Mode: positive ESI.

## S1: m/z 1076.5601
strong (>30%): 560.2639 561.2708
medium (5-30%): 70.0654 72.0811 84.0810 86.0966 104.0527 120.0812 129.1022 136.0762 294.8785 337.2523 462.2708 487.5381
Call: By mass alone: 136.0762 C8H10NO+, 120.0812 C8H10N+, 86.0966 C5H12N+, 84.0810 C5H10N+, 72.0811 C4H10N+, 70.0654 C4H8N+. Commonly read as 70.0654 (proline immonium), though other structures fit. No confident formula. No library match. Elutes at 4.2 min.

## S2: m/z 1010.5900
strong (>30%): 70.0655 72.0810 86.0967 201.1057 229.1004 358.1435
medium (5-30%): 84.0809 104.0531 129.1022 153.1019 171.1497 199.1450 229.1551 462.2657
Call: By mass alone: 171.1497 C9H19N2O+, 86.0967 C5H12N+, 84.0809 C5H10N+, 72.0810 C4H10N+, 70.0655 C4H8N+. Commonly read as 86.0967 (leucine or isoleucine immonium), 84.0809 (lysine or pipecolate immonium), 70.0655 (proline immonium), though other structures fit. No confident formula. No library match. Elutes at 4.2 min.

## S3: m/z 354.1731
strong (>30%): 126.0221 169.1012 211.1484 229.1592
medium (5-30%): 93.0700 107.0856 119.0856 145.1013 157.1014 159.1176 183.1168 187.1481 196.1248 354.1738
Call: Tentative composition C18H28NO4S+. The call may need more than this one scan. Elutes at 4.2 min.
Peaks:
354.1738 precursor
229.1592 C16H21O+
211.1484 C16H19+
196.1248 C15H16+•
187.1481 C14H19+
183.1168 C14H15+
169.1012 C13H13+
159.1176 C12H15+
157.1014 C12H13+
145.1013 C11H13+
126.0221 C2H8NO3S+
119.0856 C9H11+
107.0856 C8H11+
93.0700 C7H9+

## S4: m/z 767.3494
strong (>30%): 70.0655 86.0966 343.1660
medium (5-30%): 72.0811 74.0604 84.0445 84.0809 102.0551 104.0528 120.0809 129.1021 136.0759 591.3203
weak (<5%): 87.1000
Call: By mass alone: 136.0759 C8H10NO+, 120.0809 C8H10N+, 102.0551 C4H8NO2+, 86.0966 C5H12N+, 84.0809 C5H10N+, 84.0445 C4H6NO+, 74.0604 C3H8NO+, 72.0811 C4H10N+, 70.0655 C4H8N+. Commonly read as 120.0809 (phenylalanine immonium), 86.0966 (leucine or isoleucine immonium), 84.0809 (lysine or pipecolate immonium), though other structures fit. No confident formula. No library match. Elutes at 4.2 min.

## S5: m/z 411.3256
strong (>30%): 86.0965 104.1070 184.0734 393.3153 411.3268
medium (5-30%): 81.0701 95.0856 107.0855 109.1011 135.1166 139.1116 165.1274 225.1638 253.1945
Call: Precursor loses H2O to 393.3153. By mass alone: 135.1166 C10H15+, 109.1011 C8H13+, 107.0855 C8H11+, 104.1070 C5H14NO+, 95.0856 C7H11+, 86.0965 C5H12N+, 81.0701 C6H9+. Commonly read as 104.1070 (choline), though other structures fit. No confident formula. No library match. Elutes at 4.4 min.

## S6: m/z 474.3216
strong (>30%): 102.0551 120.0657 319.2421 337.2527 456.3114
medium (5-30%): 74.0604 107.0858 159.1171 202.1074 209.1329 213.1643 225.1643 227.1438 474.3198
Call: Tentatively Thr-CA, CC(O)C(NC(=O)CCC(C)C1CCC2C3C(O)CC4CC(O)CCC4(C)C3CC(O)C12C)C(=O)O (C28H47NO7, [M+H-2H2O]+). Likely class: Steroids and steroid derivatives. Elutes at 4.4 min.
Candidates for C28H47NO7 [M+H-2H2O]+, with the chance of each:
56% Thr-CA, CC(O)C(NC(=O)CCC(C)C1CCC2C3C(O)CC4CC(O)CCC4(C)C3CC(O)C12C)C(=O)O
4% CC(CCC(=O)NC(CCO)C(=O)O)C1CCC2C3C(O)CC4CC(O)CCC4(C)C3CC(O)C12C (in silico)
40% not listed
Peaks:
474.3198 precursor
456.3114 C28H42NO4+
337.2527 C24H33O+
227.1438 C16H19O+
225.1643 C17H21+
213.1643 C16H21+
209.1329 C16H17+
202.1074 C9H16NO4+
159.1171 C12H15+
120.0657 C4H10NO3+
107.0858 C8H11+
102.0551 C4H8NO2+
74.0604 C3H8NO+

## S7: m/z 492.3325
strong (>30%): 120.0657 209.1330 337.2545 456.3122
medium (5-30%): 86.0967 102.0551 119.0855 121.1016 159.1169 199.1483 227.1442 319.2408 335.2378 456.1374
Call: Likely Thr-CA, CC(O)C(NC(=O)CCC(C)C1CCC2C3C(O)CC4CC(O)CCC4(C)C3CC(O)C12C)C(=O)O or a close isomer (C28H47NO7, [M+H-H2O]+). Likely class: Steroids and steroid derivatives. Elutes at 4.5 min.
Peaks:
456.3122 C28H42NO4+
227.1442 C16H19O+
209.1330 C16H17+
199.1483 C15H19+
159.1169 C12H15+
121.1016 C9H13+
120.0657 C4H10NO3+
119.0855 C9H11+
102.0551 C4H8NO2+
86.0967 C5H12N+

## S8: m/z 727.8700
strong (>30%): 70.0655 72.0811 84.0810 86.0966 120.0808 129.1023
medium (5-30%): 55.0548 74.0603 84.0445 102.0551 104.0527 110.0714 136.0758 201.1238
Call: By mass alone: 136.0758 C8H10NO+, 120.0808 C8H10N+, 110.0714 C5H8N3+, 102.0551 C4H8NO2+, 86.0966 C5H12N+, 84.0810 C5H10N+, 84.0445 C4H6NO+, 74.0603 C3H8NO+, 72.0811 C4H10N+, 70.0655 C4H8N+, 55.0548 C4H7+. Commonly read as 136.0758 (tyrosine immonium), 120.0808 (phenylalanine immonium), 86.0966 (leucine or isoleucine immonium), though other structures fit. No confident formula. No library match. Elutes at 4.5 min.

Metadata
Source: Mus musculus
Acquired on: Q Exactive
Sample: material: jejunum; method: reverse phase C18, positive ESI, Q Exactive; extract: methanol-water (1:1)
Data set: ABX 3D Mouse Plates 1-16
Accession: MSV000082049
